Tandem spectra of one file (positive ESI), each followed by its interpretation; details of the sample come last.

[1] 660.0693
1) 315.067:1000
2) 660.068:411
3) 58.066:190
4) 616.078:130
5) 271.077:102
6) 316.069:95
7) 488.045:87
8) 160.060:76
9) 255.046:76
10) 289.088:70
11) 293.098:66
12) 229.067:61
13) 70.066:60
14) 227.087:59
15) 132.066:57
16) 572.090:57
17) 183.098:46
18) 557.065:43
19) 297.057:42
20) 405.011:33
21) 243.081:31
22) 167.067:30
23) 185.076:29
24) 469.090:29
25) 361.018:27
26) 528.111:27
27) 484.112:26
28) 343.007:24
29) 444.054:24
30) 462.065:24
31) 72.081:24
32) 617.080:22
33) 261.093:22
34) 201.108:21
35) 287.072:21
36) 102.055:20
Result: By mass alone: 132.066 C5H10NO3+, 70.066 C4H8N+. RT 1.5 min.

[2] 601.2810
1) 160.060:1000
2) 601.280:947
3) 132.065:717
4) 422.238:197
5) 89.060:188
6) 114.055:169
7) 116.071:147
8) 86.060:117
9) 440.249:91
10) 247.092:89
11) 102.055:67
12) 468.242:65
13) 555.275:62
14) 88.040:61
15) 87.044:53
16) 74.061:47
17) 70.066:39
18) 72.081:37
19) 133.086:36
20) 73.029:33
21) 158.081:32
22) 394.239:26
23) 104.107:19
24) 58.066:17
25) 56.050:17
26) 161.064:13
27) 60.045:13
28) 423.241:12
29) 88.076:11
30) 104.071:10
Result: By mass alone: 132.065 C5H10NO3+, 116.071 C5H10NO2+, 114.055 C5H8NO2+, 102.055 C4H8NO2+, 89.060 C4H9O2+, 88.040 C3H6NO2+, 87.044 C4H7O2+, 86.060 C4H8NO+. RT 1.5 min.

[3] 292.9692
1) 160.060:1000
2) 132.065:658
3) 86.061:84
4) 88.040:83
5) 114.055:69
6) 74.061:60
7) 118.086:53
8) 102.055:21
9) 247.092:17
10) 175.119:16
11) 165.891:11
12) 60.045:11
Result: By mass alone: 88.040 C3H6NO2+, 86.061 C4H8NO+, 74.061 C3H8NO+. RT 1.6 min.

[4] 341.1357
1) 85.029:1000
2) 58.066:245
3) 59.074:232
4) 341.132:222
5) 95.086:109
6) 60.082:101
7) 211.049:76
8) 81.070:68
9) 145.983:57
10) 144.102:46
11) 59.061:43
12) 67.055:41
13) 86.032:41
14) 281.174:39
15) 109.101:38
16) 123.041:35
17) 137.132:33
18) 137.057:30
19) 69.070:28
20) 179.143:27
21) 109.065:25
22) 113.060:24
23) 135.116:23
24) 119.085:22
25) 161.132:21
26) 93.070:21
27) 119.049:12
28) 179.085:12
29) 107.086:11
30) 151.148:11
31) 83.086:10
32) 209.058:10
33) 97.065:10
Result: By mass alone: 95.086 C7H11+, 85.029 C4H5O2+, 81.070 C6H9+. RT 1.9 min.

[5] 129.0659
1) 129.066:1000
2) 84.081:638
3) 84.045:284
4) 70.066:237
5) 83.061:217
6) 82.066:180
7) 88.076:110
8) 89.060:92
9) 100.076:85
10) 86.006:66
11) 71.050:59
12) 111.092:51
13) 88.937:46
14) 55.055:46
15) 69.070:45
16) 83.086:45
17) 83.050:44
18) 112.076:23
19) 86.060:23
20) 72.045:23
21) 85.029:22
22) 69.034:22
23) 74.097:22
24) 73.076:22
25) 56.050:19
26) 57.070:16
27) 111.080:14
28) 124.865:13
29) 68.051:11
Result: Likely formula C5H8N2O2 ([M+H]+, ion C5H9N2O2+). RT 2.0 min.

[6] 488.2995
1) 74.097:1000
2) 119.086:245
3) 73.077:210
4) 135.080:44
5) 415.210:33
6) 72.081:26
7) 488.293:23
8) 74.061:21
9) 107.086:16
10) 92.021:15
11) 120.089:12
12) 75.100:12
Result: By mass alone: 119.086 C9H11+, 74.097 C4H12N+, 73.077 C3H9N2+. RT 2.1 min.

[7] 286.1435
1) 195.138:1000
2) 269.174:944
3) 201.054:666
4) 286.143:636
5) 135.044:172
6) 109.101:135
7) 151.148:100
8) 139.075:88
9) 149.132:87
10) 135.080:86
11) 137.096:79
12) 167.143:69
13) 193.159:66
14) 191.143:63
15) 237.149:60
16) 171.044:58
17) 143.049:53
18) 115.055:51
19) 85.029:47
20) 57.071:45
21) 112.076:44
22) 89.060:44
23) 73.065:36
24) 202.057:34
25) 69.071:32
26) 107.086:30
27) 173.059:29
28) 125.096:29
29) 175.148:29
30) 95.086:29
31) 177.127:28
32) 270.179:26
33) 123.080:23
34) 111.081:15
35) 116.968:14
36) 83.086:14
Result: Composition C17H20NO3+; not identified further. RT 2.2 min.

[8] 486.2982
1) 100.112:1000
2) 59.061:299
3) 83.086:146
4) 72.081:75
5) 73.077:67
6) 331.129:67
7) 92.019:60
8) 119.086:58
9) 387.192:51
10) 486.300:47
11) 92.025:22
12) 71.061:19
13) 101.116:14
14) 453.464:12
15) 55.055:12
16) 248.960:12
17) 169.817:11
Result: By mass alone: 119.086 C9H11+, 100.112 C6H14N+, 83.086 C6H11+, 73.077 C3H9N2+, 72.081 C4H10N+. RT 2.3 min.

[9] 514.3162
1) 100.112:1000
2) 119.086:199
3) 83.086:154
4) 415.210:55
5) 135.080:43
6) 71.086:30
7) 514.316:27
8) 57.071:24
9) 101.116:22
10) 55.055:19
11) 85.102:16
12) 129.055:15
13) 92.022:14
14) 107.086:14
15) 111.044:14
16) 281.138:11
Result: Best ion formula, uncertain: C30H44NO6+. (p = 0.81). RT 2.3 min.
Peak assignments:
- m/z 83.086 C6H11+
- m/z 100.112 C6H14N+
- m/z 119.086 C9H11+
- m/z 135.080 C9H11O+
- m/z 514.316 C30H44NO6+ precursor

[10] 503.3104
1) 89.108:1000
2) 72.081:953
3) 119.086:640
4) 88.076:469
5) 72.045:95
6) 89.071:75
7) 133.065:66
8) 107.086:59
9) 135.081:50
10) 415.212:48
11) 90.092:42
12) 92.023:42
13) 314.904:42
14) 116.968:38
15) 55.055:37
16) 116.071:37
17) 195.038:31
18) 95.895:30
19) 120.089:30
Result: By mass alone: 135.081 C9H11O+, 119.086 C9H11+, 107.086 C8H11+, 89.108 C4H13N2+, 89.071 C3H9N2O+, 88.076 C4H10NO+, 72.081 C4H10N+, 72.045 C3H6NO+. Tentative formulas, best first: C28H43N2O6+, score 0.24. RT 2.4 min.

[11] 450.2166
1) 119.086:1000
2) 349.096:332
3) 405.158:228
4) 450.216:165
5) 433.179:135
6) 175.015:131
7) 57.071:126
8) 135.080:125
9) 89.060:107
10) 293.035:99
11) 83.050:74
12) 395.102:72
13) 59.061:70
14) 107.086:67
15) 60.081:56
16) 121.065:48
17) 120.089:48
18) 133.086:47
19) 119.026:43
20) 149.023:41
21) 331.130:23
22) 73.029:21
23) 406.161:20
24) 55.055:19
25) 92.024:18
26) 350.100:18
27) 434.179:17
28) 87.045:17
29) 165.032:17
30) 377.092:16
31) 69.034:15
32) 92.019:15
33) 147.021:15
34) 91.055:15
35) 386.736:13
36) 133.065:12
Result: By mass alone: 119.086 C9H11+, 107.086 C8H11+, 89.060 C4H9O2+, 83.050 C5H7O+, 60.081 C3H10N+. RT 2.6 min.

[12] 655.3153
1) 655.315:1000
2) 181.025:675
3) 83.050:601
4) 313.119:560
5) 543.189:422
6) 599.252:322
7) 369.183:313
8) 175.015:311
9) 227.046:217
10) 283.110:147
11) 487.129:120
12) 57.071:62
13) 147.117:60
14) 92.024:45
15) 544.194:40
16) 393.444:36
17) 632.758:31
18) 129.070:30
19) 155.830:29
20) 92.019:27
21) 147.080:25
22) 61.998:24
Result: Best ion formula, uncertain: C33H53O9P2+. RT 2.7 min.

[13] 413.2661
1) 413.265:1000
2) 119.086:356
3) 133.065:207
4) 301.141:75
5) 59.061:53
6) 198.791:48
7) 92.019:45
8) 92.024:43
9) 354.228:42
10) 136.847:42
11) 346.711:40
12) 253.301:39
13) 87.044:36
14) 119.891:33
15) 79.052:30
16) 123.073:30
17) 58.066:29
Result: Likely formula C24H38O4 ([M+Na]+, ion C24H38NaO4+). Class: Benzene and substituted derivatives. This scan alone may not settle the call. (p = 0.90). RT 2.9 min.
Structure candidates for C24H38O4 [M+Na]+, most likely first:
- Bis(2-ethylhexyl) terephthalate, CCCCC(CC)COC(=O)c1ccc(C(=O)OCC(CC)CCCC)cc1, p=28%
- bis(2-ethylhexyl) benzene-1,3-dicarboxylate, CCCCC(CC)COC(=O)c1cccc(C(=O)OCC(CC)CCCC)c1, p=11%
- dioctyl benzene-1,4-dicarboxylate, CCCCCCCCOC(=O)c1ccc(C(=O)OCCCCCCCC)cc1, p=10%
- Dioctyl Phthalate, CCCCCCCCOC(=O)c1ccccc1C(=O)OCCCCCCCC, p=8%
- Diisooctyl phthalate, CC(C)CCCCCOC(=O)c1ccccc1C(=O)OCCCCCC(C)C, p=7%
- not listed, p=36%
Peak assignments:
- m/z 87.044 C4H7O2+
- m/z 119.086 C9H11+
- m/z 133.065 C9H9O+
- m/z 301.141 C16H22NaO4+ loss of C8H16
- m/z 413.265 C24H38NaO4+ precursor

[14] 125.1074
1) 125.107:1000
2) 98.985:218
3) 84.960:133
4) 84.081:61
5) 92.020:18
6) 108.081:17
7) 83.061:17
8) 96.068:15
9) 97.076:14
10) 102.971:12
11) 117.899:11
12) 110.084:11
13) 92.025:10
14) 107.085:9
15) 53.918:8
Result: Best ion formula, uncertain: C7H13N2+. RT 3.3 min.

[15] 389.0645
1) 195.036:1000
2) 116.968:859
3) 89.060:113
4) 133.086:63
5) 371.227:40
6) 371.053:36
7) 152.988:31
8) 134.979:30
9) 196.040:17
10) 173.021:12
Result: The ion at 195.036 would be the monomer if this is a proton-bound dimer. By mass alone: 133.086 C6H13O3+, 89.060 C4H9O2+. RT 3.3 min.

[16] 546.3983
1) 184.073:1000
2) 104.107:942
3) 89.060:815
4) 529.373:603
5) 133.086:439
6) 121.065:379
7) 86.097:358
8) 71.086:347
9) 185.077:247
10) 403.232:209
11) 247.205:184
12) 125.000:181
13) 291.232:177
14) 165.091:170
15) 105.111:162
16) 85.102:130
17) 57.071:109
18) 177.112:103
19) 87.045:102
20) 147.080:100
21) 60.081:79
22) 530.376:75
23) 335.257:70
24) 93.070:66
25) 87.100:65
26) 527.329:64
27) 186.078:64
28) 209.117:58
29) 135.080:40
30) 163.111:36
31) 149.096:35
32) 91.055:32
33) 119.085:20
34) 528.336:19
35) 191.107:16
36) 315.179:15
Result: Precursor loses NH3 to 529.373. By mass alone: 133.086 C6H13O3+, 121.065 C8H9O+, 104.107 C5H14NO+, 93.070 C7H9+, 89.060 C4H9O2+, 87.045 C4H7O2+, 86.097 C5H12N+, 85.102 C6H13+, 71.086 C5H11+. RT 3.3 min.

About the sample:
Instrument: Q-Exactive MS
Study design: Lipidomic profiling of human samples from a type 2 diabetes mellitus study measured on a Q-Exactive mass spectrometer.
Sample metadata: run type: pooled QC
Project: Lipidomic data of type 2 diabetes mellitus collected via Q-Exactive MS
